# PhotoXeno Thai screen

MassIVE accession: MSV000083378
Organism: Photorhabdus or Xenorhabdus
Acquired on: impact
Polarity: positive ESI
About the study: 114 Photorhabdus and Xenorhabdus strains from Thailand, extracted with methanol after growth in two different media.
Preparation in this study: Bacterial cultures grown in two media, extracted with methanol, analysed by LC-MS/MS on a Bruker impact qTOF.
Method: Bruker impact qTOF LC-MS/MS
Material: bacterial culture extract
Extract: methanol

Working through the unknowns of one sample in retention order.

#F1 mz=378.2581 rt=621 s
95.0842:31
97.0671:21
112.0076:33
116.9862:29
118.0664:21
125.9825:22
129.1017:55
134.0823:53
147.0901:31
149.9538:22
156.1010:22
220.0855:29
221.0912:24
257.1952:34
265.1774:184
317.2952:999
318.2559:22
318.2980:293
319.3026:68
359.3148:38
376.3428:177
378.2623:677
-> The ion is C20H37NNaO4+. This ion alone may not settle the call. Some main peaks are unassigned, so the spectrum may be mixed.

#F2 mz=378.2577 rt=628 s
95.0847:12 "C7H11+"
97.0634:6
104.0527:12
124.0414:7
129.1017:8
130.0723:7
133.0322:11
142.0553:9
150.0596:16
154.0837:30
170.0478:6
188.0589:13
196.0953:15
247.1726:5
265.1770:198
266.1807:20
317.2946:20
318.2991:9
357.3260:7
360.2539:10
376.3467:6
378.2612:999 "C20H37NNaO4+ (precursor)"
-> Likely formula C20H37NO4 ([M+Na]+, ion C20H37NNaO4+). Class: Carboxylic acids and derivatives. This ion alone may not settle the call. Estimated probability 0.89.

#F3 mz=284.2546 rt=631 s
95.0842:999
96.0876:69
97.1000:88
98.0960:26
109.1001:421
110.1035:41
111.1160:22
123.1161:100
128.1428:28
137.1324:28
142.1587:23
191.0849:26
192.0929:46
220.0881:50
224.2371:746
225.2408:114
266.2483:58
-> Formula candidates: C17H34NO2+ (score 0.40, explains 74%). Low-mass fragments fit 97.1000 C7H13+.

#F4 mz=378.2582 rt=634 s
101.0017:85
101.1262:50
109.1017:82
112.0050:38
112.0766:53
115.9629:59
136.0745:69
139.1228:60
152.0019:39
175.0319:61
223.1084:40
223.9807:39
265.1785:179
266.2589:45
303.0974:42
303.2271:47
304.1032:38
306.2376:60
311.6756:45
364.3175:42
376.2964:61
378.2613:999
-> Losses from the precursor: C2H5NO2 to 303.2271. Low-mass fragments fit 139.1228 C8H15N2+, 112.0766 C6H10NO+, 109.1017 C8H13+.

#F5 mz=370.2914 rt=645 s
95.0842:243 "C7H11+"
97.0639:24
97.0999:103 "C7H13+"
105.0687:23
107.0844:32
109.1001:112 "C8H13+"
119.0845:33
121.1002:46 "C9H13+"
123.1160:99 "C9H15+"
130.0854:49 "C6H12NO2+"
132.1010:999 "C6H14NO2+"
133.1031:69
137.1316:35
147.1164:41 "C11H15+"
197.1904:20
203.1793:33
306.2789:33
324.2900:25
352.2845:44 "C21H38NO3+"
-> Tentative composition C21H40NO4+. Class: Carboxylic acids and derivatives. Estimated probability 0.80.

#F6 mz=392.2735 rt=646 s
149.0222:10
154.0828:24 "C6H13NNaO2+"
170.0502:7
188.0594:5
196.0937:8
279.1928:126
280.1972:22
281.1996:5
366.2318:7
384.2422:6
392.2768:999 "C21H39NNaO4+ (precursor)"
-> Likely formula C21H39NO4 ([M+Na]+, ion C21H39NNaO4+). This ion alone may not settle the call. Estimated probability 0.75.

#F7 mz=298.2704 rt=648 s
95.0842:623 "C7H11+"
96.0877:41
97.0999:116 "C7H13+"
109.1000:286 "C8H13+"
110.1037:23
111.1157:23
123.1159:97 "C9H15+"
137.1317:25
238.2525:999 "C16H32N+"
239.2562:173
280.2633:89 "C18H34NO+"
-> Likely formula C18H35NO2 ([M+H]+, ion C18H36NO2+). Estimated probability 0.73.
Possible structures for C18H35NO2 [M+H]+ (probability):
CC(=O)NCCCCCCCC=CCCCCCCCO (in silico): 0.12
C=CCCCCCCCCCCCC(O)C(C)NC(C)=O (in silico): 0.03
not listed: 0.85

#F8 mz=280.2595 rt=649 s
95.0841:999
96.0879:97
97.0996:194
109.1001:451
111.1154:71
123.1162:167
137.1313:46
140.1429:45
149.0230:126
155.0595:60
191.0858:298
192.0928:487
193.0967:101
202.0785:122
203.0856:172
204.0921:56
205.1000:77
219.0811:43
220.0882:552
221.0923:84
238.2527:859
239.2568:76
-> Low-mass fragments fit 111.1154 C8H15+, 97.0996 C7H13+.

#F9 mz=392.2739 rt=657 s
95.0850:7 "C7H11+"
97.0996:7 "C7H13+"
132.1005:11 "C6H14NO2+"
154.0836:16
196.0925:10 "C8H15NNaO3+"
279.1927:139
280.1961:24
366.2323:7
374.2664:5
384.2445:6
392.2768:999 "C21H39NNaO4+ (precursor)"
-> Tentative composition C21H39NNaO4+. This ion alone may not settle the call. Estimated probability 0.76.

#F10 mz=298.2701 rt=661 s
95.0842:999 "C7H11+"
96.0876:74
97.0997:156 "C7H13+"
98.0967:21
109.1000:464 "C8H13+"
110.1033:39
111.1158:35
123.1160:150 "C9H15+"
137.1317:37
142.1581:35
156.1744:25
238.2527:985 "C16H32N+"
239.2561:164
256.2631:26
280.2633:118 "C18H34NO+"
281.2662:23
-> Likely formula C18H35NO2 ([M+H]+, ion C18H36NO2+). Estimated probability 0.73.
Possible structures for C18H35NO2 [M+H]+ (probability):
CC(=O)NCCCCCCCC=CCCCCCCCO (in silico): 0.12
C=CCCCCCCCCCCCC(O)C(C)NC(C)=O (in silico): 0.03
not listed: 0.85

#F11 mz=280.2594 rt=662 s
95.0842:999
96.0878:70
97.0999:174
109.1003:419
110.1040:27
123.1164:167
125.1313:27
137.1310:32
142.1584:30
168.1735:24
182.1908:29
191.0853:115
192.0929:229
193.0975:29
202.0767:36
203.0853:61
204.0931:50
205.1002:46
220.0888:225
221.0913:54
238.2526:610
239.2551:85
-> Formula candidates: C18H34NO+ (score 0.31, explains 53%). Low-mass fragments fit 97.0999 C7H13+.

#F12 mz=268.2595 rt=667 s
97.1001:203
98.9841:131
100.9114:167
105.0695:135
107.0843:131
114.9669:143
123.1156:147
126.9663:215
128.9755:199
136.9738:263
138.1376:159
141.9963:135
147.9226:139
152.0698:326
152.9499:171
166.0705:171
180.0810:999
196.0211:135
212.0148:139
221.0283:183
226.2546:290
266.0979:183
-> Tentative composition C17H34NO+. A better scan would help confirm this. Some main peaks are unassigned, so the spectrum may be mixed.

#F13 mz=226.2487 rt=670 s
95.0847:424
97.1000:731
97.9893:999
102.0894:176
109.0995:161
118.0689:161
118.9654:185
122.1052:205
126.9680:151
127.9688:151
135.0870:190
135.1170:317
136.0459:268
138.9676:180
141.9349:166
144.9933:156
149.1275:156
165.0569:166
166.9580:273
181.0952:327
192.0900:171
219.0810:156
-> Tentative composition C15H32N+. May be an in-source fragment.

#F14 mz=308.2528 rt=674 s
95.0841:340 "C7H11+"
97.1001:81 "C7H13+"
109.1004:199 "C8H13+"
117.9730:31
121.1014:31 "C9H13+"
130.0651:43 "C9H8N+"
132.0806:39 "C9H10N+"
136.9749:91
137.1318:52 "C10H17+"
156.8905:51
159.0657:36
165.9518:47
172.9487:34
176.9854:34
238.2520:626 "C16H32N+"
239.2566:71
250.2515:91 "C17H32N+"
254.8657:34
276.1306:38
277.8520:44
294.2791:107
308.2558:999 "C19H34NO2+ (precursor)"
-> Tentative composition C19H34NO2+. A better scan would help confirm this. Estimated probability 0.76.
Possible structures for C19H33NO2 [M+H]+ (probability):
Fingolimod, CCCCCCCCc1ccc(CCC(N)(CO)CO)cc1: 0.25
not listed: 0.75

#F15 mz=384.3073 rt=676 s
95.0841:228 "C7H11+"
97.0990:37
105.0682:23
107.0843:24
109.0998:104 "C8H13+"
119.0845:38
121.0997:31
123.1161:40
130.0860:36
132.1011:999 "C6H14NO2+"
133.1028:79
135.1160:28
147.1160:25
366.3010:30
-> Tentative composition C22H42NO4+. Class: Carboxylic acids and derivatives. Estimated probability 0.89.

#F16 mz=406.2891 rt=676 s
95.0836:7
108.0751:9
129.1017:6
154.0833:36 "C6H13NNaO2+"
170.0476:9
196.0933:9 "C8H15NNaO3+"
293.2084:135
294.2103:23
380.2473:12
406.2927:999 "C22H41NNaO4+ (precursor)"
-> Likely formula C22H41NO4 ([M+Na]+, ion C22H41NNaO4+). Class: Carboxylic acids and derivatives. This ion alone may not settle the call. Estimated probability 0.83.

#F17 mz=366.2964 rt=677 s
95.0846:447 "C7H11+"
97.0641:41 "C6H9O+"
105.0702:60 "C8H9+"
107.0849:86 "C8H11+"
109.0994:109 "C8H13+"
119.0844:70 "C9H11+"
120.0775:54
121.1004:46 "C9H13+"
123.1150:55 "C9H15+"
129.1010:80
132.1020:999 "C6H14NO2+"
133.1049:62
147.1147:45 "C11H15+"
151.1455:40
179.1431:56 "C12H19O+"
217.1944:71 "C16H25+"
226.2525:78 "C15H32N+"
235.2073:40
268.2650:45 "C17H34NO+"
292.2986:54 "C20H38N+"
337.3208:47
364.3016:39
-> A weak lead: FA 16:2 amide of leucine, C22H39NO3, [M+H]+. Estimated probability 0.64.

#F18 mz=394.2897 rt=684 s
108.0760:10 "C5H11NNa+"
149.0236:18
154.0827:20 "C6H13NNaO2+"
196.0937:15
281.2093:136
282.2120:24
368.2460:7
392.2789:7
394.2923:999 "C21H41NNaO4+ (precursor)"
-> Likely formula C21H41NO4 ([M+Na]+, ion C21H41NNaO4+). Class: Carboxylic acids and derivatives. Estimated probability 0.89.
Possible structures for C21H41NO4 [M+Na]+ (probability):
CCCCCCCCCCCCC(O)CC(=O)NC(CC(C)C)C(=O)O (in silico): 0.16
CCCCCCCCCCCCC(O)CC(=O)NC(C(=O)O)C(C)CC (in silico): 0.03
not listed: 0.81

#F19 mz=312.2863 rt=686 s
95.0845:507 "C7H11+"
96.0879:38
97.1001:106 "C7H13+"
109.1002:225 "C8H13+"
110.1033:23
111.1161:22
123.1157:79 "C9H15+"
137.1318:26
238.2520:35
252.2685:999 "C17H34N+"
253.2715:186
294.2785:125 "C19H36NO+"
-> Tentative composition C19H38NO2+. A better scan would help confirm this. Estimated probability 0.70.

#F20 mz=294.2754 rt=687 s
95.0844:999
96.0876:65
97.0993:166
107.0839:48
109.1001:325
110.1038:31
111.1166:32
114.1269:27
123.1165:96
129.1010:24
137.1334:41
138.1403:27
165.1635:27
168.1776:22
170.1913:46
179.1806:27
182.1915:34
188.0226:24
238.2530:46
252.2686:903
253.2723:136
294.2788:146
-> Formula candidates: C19H36NO+ (score 0.59, explains 82%). If right, neutral C19H35NO, [M+H]+. Under C19H36NO+: main product ions: 252.2686 C17H34N+, 238.2530 C16H32N+, 170.1913 C11H24N+, 137.1334 C10H17+, 123.1165 C9H15+, 109.1001 C8H13+, 107.0839 C8H11+, 97.0993 C7H13+, 95.0844 C7H11+.

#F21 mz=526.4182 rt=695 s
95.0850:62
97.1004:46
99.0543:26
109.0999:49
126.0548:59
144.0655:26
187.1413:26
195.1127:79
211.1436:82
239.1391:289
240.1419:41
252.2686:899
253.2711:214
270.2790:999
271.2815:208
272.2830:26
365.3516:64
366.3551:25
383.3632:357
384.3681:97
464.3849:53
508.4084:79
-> Formula candidates: C29H56N3O5+ (score 0.58, explains 85%). If right, neutral C29H55N3O5, [M+H]+. Under C29H56N3O5+: main product ions: 508.4084 C29H54N3O4+, 464.3849 C27H50N3O3+, 365.3516 C23H45N2O+, 270.2790 C17H36NO+, 252.2686 C17H34N+, 211.1436 C11H19N2O2+, 195.1127 C10H15N2O2+, 126.0548 C6H8NO2+, 109.0999 C8H13+, 97.1004 C7H13+, 95.0850 C7H11+.

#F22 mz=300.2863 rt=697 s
95.0857:20
97.1001:150 "C7H13+"
111.1162:50 "C8H15+"
125.1325:30
220.0860:21
226.2529:426 "C15H32N+"
227.2557:92
240.2687:999 "C16H34N+"
241.2715:244
282.2786:155 "C18H36NO+"
283.2832:38
298.3473:26
-> Tentative composition C18H38NO2+. A better scan would help confirm this. Estimated probability 0.87.
